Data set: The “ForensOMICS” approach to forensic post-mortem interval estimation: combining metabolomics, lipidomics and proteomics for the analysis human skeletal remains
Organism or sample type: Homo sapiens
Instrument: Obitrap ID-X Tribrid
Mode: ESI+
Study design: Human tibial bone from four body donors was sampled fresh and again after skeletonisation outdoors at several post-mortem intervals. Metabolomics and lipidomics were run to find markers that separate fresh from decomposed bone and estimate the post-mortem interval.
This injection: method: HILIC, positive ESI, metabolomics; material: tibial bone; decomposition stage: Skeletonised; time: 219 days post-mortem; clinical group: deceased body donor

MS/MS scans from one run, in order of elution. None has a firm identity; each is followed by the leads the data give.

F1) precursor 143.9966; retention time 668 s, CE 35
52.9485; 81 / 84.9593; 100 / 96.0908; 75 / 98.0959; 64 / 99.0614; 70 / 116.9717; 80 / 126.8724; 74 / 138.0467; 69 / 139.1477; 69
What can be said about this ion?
Likely inorganic or metal-containing ion. This scan alone may not settle the call. Confidence 0.78.

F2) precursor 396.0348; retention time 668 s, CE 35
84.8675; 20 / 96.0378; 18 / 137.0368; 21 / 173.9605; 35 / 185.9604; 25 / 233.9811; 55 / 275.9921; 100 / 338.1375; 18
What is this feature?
Likely inorganic or metal-containing ion. This scan alone may not settle the call. Confidence 0.78.

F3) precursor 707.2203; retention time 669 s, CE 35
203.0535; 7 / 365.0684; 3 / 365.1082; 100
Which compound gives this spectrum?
Ion formula probably C24H44NaO22+.

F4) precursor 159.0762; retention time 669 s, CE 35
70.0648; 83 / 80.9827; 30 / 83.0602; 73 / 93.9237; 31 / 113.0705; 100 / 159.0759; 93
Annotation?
Tentatively 5-hydroxyectoine, CC1=NC(C(=O)O)C(O)CN1 (C6H10N2O3, [M+H]+). Confidence 0.52.
Peaks:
m/z 70.0648 C4H8N+ loss of C2H3NO3
m/z 83.0602 C4H7N2+ loss of C2H4O3
m/z 113.0705 C5H9N2O+ loss of CH2O2
m/z 159.0759 C6H11N2O3+ (precursor)
Candidates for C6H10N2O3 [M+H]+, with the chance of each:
5-hydroxyectoine, CC1=NC(C(=O)O)C(O)CN1 (52%)
other (48%)

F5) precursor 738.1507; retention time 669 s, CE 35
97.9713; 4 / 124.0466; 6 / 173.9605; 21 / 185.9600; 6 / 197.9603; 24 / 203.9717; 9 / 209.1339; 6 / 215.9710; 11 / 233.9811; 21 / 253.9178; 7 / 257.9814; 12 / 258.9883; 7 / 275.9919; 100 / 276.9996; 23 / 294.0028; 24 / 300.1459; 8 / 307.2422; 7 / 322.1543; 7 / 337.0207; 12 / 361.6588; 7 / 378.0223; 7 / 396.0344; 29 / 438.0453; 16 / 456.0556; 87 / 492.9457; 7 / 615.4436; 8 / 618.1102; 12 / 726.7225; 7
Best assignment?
Formula candidates: C23H38N3O20P2+, score 0.57. If right, neutral C23H37N3O20P2, [M+H]+. Under C23H38N3O20P2+: peaks explained: 337.0207 C13H10N2O7P+, 300.1459 C13H23N3O3P+, 276.9996 C11H6N2O5P+, 275.9919 C7H8N3O5P2+, 257.9814 C7H6N3O4P2+, 233.9811 C5H6N3O4P2+, 215.9710 C5H4N3O3P2+, 203.9717 C4H4N3O3P2+.

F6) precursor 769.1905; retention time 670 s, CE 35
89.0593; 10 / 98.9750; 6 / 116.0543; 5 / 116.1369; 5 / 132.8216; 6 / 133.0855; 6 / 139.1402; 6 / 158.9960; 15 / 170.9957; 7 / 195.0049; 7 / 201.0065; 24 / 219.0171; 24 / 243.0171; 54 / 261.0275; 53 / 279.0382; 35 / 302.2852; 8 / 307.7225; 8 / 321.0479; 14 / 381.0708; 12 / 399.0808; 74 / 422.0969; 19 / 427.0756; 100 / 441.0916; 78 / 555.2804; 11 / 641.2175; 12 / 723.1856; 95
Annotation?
Precursor loses CH2O2 to 723.1856.

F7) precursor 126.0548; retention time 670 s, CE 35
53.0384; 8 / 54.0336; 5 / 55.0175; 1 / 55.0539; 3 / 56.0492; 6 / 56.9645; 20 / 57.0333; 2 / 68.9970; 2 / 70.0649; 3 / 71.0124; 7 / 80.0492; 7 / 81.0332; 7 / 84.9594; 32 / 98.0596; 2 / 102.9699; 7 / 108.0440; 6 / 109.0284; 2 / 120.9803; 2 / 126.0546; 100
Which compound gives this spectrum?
C6H8NO2+; most likely C6H7NO2 as [M+H]+. No structure assigned.

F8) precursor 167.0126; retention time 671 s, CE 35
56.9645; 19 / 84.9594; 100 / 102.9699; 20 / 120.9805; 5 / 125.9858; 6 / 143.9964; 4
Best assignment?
Likely inorganic or metal-containing ion. Confidence 0.80. The spectrum may be mixed.
